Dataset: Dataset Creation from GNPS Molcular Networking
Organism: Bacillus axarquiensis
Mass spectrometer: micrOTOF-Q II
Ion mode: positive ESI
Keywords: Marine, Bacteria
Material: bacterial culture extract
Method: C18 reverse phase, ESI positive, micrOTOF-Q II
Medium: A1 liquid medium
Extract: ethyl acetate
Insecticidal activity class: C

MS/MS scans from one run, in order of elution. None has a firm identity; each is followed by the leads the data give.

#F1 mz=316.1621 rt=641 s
103.057 / 14%, 115.061 / 4%, 117.037 / 5%, 118.065 / 5% <C8H8N+ (loss of C9H14N2O3)>, 120.077 / 4% <C3H10N3O2+ (loss of C14H12O)>, 121.063 / 5% <C8H9O+ (loss of C9H13N3O2)>, 130.064 / 44% <C9H8N+ (loss of C8H14N2O3)>, 132.046 / 11%, 157.073 / 5%, 253.097 / 5% <C15H13N2O2+ (loss of C2H9NO)>, 270.152 / 29%, 271.157 / 4%, 272.156 / 4%, 276.173 / 14%, 288.167 / 6% <C16H22N3O2+ (loss of CO)>, 289.175 / 7%, 298.152 / 100% <C17H20N3O2+ (loss of H2O)>, 299.154 / 25%, 314.167 / 6%
-> Tentative composition C17H22N3O3+.

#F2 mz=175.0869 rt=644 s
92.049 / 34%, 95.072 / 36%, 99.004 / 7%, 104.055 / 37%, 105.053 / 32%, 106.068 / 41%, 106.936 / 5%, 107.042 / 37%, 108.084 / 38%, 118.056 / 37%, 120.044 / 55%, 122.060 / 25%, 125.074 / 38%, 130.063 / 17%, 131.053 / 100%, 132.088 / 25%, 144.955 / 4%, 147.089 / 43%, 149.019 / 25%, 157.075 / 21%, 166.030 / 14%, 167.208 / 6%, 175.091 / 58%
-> Mass differences fit H2O to 157.075. Low-mass fragments fit 92.049 C6H6N+.

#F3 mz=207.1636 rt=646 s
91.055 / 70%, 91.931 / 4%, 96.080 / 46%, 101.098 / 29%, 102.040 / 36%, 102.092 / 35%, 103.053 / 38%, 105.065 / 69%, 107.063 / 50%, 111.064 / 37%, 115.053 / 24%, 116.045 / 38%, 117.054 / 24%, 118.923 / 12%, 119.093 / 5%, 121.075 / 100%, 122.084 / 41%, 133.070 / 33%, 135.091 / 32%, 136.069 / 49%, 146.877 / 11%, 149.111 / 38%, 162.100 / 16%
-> Unknown.

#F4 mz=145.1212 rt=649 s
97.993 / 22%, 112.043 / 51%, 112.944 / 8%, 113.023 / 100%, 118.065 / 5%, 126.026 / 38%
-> Likely formula C8H16O2 ([M+H]+, ion C8H17O2+). Much of the strong signal is not assigned to this ion.

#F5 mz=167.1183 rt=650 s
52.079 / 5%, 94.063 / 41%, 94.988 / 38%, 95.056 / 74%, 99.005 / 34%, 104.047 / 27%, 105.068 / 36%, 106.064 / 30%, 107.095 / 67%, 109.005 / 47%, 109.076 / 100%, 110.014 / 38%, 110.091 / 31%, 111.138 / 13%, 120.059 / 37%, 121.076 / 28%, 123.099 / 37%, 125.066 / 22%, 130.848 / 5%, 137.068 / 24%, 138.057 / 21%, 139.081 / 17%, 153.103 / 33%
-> Tentative composition C9H15N2O+. A better scan would help confirm this. Much of the strong signal is not assigned to this ion.

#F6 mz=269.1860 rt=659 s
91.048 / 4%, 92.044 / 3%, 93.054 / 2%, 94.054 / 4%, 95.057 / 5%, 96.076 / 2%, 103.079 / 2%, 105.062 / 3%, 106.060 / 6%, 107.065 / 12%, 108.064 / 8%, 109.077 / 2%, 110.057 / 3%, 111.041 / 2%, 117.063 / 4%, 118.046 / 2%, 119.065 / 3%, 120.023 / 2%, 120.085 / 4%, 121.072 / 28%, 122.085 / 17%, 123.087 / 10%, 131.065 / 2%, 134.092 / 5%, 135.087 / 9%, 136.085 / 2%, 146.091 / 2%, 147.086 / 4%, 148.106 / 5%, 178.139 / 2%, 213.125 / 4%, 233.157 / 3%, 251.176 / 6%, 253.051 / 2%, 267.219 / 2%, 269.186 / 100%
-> Mass differences fit H2O to 251.176, C4H8 to 213.125. Low-mass fragments fit 109.077 C6H9N2+, 108.064 C3H10NO3+, 93.054 C3H9O3+.

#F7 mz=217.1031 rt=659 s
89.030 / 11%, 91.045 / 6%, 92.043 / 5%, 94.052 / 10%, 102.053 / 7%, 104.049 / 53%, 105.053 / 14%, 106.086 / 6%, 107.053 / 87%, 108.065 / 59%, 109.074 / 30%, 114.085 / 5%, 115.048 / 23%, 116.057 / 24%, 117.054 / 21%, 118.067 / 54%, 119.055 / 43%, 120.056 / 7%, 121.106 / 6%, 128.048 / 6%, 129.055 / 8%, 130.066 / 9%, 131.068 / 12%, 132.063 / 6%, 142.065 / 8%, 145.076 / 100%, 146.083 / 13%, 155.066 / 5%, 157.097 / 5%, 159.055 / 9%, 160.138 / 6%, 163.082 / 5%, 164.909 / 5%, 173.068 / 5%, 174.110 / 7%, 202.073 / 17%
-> Low-mass fragments fit 106.086 C4H12NO2+.

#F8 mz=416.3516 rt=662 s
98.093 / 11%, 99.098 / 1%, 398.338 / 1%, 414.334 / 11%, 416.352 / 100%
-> Likely formula C27H45NO2 ([M+H]+, ion C27H46NO2+).

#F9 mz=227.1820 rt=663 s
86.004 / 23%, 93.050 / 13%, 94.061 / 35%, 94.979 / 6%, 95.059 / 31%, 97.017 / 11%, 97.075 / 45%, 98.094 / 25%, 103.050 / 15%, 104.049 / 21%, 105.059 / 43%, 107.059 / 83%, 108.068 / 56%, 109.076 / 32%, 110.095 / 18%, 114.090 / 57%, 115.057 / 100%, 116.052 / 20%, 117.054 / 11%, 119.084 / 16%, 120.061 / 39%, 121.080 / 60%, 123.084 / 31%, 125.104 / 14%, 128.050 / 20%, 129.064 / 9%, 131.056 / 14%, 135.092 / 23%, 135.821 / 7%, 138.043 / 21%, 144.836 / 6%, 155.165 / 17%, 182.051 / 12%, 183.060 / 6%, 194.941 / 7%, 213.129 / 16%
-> Low-mass fragments fit 98.094 C6H12N+.

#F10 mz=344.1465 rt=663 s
89.037 / 15% <C7H5+>, 95.046 / 6%, 103.053 / 14% <C8H7+>, 105.074 / 6%, 106.034 / 13%, 107.050 / 11% <C7H7O+>, 113.071 / 12%, 117.033 / 100% <C8H5O+>, 118.039 / 10%, 119.047 / 10%, 120.056 / 9%, 121.035 / 8%, 123.079 / 7% <C8H11O+>, 130.066 / 7% <C9H8N+>, 131.054 / 7%, 134.031 / 18%, 142.057 / 7%, 145.025 / 13%, 146.052 / 10%, 258.128 / 6%, 269.105 / 11%, 276.132 / 7%, 279.115 / 6%, 280.059 / 10%, 281.094 / 9%, 284.104 / 7%, 285.177 / 9%, 299.094 / 6%, 311.143 / 10%, 316.108 / 12%, 317.125 / 8%, 324.140 / 11%, 326.135 / 19% <C19H20NO4+ (loss of H2O)>, 327.147 / 19%, 329.129 / 7%, 342.164 / 17%
-> [M+H]+ of C19H21NO5; a weak lead is n-feruloyl-3-methoxytyramine, COc1cc(C=CC(=O)NCCc2ccc(O)c(OC)c2)ccc1O or something close to it.
Possible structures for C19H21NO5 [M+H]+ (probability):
- COc1cc(C=CC(=O)NCC(OC)c2ccc(O)cc2)ccc1O (0.20)
- n-feruloyl-3-methoxytyramine, COc1cc(C=CC(=O)NCCc2ccc(O)c(OC)c2)ccc1O (0.13)
- COc1cc(C=CC(=O)NCCc2ccc(O)c(CO)c2)ccc1O (0.06)
- COc1ccc(C=CC(=O)NCC(OC)c2ccc(O)cc2)cc1O (0.04)
- COc1ccc(C(O)CNC(=O)C=Cc2ccc(O)c(OC)c2)cc1 (in silico) (0.03)
- other (0.54)

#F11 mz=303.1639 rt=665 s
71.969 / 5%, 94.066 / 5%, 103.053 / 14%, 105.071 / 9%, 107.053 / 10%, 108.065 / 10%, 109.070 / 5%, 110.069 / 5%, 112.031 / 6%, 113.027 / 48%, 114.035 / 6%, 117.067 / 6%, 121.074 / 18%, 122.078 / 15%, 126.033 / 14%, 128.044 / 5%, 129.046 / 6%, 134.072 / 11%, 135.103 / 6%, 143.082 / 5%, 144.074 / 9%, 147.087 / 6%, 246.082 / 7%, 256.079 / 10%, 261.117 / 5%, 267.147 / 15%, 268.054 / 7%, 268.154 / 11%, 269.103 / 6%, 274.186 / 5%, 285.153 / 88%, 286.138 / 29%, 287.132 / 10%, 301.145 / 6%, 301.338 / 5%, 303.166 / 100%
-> Candidate ion formulas, none certain: C12H23N4O5+, score 0.86. Top candidate: [M+H]+ of C12H22N4O5. Under C12H23N4O5+: peaks explained: 287.132 C11H19N4O5+, 286.138 C12H20N3O5+, 285.153 C12H21N4O4+, 267.147 C12H19N4O3+, 261.117 C9H17N4O5+, 147.087 C4H11N4O2+, 143.082 C6H11N2O2+, 135.103 C6H15O3+, 128.044 C4H6N3O2+, 121.074 C7H9N2+, 110.069 C5H8N3+, 108.065 C3H10NO3+, 105.071 C8H9+, 103.053 C8H7+, 94.066 C6H8N+. Mass differences fit NH3 to 286.138, H2O to 285.153.

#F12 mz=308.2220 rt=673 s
94.062 / 3%, 95.067 / 1%, 101.057 / 2%, 106.067 / 1%, 107.067 / 1%, 108.068 / 1%, 117.072 / 1%, 119.062 / 1%, 121.061 / 1%, 122.059 / 10% <C7H8NO+ (loss of C11H22O2)>, 123.068 / 5%, 124.069 / 1%, 136.074 / 7% <C8H10NO+ (loss of C10H20O2)>, 137.072 / 1%, 139.083 / 1%, 149.094 / 1% <C10H13O+ (loss of C8H17NO2)>, 150.088 / 1%, 262.209 / 1%, 264.166 / 1%, 290.212 / 10% <C18H28NO2+ (loss of H2O)>, 291.213 / 4%, 306.165 / 1%, 308.222 / 100% <precursor>
-> Likely formula C18H29NO3 ([M+H]+, ion C18H30NO3+). A better scan would help confirm this.
Possible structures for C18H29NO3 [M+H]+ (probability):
- 1-hydroxy-12-(5-hydroxy-6-methylpyridin-2-yl)dodecan-6-one, Cc1nc(CCCCCCC(=O)CCCCCO)ccc1O (0.18)
- Cc1ccc(O)c(CCCCCCCCCCCC(=O)O)n1 (in silico) (0.04)
- other (0.78)

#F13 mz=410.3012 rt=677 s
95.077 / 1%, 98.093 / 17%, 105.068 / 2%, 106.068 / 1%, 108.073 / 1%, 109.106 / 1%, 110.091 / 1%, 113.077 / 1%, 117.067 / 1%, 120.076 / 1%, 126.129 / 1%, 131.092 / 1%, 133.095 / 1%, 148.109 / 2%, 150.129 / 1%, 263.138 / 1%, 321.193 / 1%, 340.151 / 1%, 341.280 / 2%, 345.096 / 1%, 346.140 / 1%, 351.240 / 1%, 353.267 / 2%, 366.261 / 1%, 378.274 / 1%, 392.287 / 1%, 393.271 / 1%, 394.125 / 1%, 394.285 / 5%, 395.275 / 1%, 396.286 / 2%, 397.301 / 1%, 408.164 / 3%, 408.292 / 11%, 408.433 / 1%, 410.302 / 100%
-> Tentative composition C27H40NO2+. A better scan would help confirm this.

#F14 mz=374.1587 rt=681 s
89.038 / 12% <C7H5+>, 103.052 / 9% <C8H7+>, 106.065 / 5% <C7H8N+>, 117.039 / 15%, 120.075 / 6%, 130.055 / 5%, 131.073 / 4%, 145.036 / 10%, 157.057 / 7%, 177.047 / 4%, 260.054 / 6% <C13H10NO5+ (loss of C7H14O)>, 261.114 / 8%, 269.133 / 5%, 277.150 / 6%, 295.130 / 5% <C19H19O3+ (loss of CH5NO3)>, 296.107 / 7%, 303.147 / 4%, 305.188 / 4%, 307.177 / 4%, 308.051 / 4%, 311.149 / 9%, 327.146 / 42%, 328.142 / 18%, 330.150 / 9%, 331.098 / 4%, 343.162 / 9%, 350.146 / 4%, 355.142 / 100%, 356.146 / 26%, 357.217 / 5%, 358.162 / 5%, 359.107 / 10%, 372.171 / 6%, 372.287 / 13%
-> Likely formula C20H23NO6 ([M+H]+, ion C20H24NO6+). A better scan would help confirm this.
Possible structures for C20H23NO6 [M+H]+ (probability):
- COc1cc(C=CC(=O)NCCc2cc(OC)c(O)c(OC)c2)ccc1O (0.17)
- COc1cc(C=CC(=O)NCC(OCCO)c2ccc(O)cc2)ccc1O (in silico) (0.04)
- COc1cc(C=CC(=O)NC(CO)Cc2ccc(O)c(OC)c2)ccc1O (0.03)
- other (0.76)

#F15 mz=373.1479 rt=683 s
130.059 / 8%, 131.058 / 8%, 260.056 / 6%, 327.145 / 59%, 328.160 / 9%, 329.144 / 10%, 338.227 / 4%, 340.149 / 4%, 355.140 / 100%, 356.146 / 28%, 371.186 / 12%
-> Candidate ion formulas, none certain: C18H21N4O5+, score 0.29. Mass differences fit H2O to 355.140, CH2O2 to 327.145.

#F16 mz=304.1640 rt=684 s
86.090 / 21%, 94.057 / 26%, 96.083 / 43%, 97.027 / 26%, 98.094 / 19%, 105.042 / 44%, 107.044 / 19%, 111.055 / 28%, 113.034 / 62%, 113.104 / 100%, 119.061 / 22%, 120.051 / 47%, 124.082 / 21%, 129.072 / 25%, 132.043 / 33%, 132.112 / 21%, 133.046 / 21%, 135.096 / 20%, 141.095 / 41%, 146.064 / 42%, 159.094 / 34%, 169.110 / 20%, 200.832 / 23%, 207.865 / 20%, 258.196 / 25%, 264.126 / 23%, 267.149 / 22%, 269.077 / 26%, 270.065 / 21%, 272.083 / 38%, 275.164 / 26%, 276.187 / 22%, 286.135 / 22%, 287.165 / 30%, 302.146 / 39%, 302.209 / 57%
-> Low-mass fragments fit 132.112 C5H14N3O+, 98.094 C6H12N+.
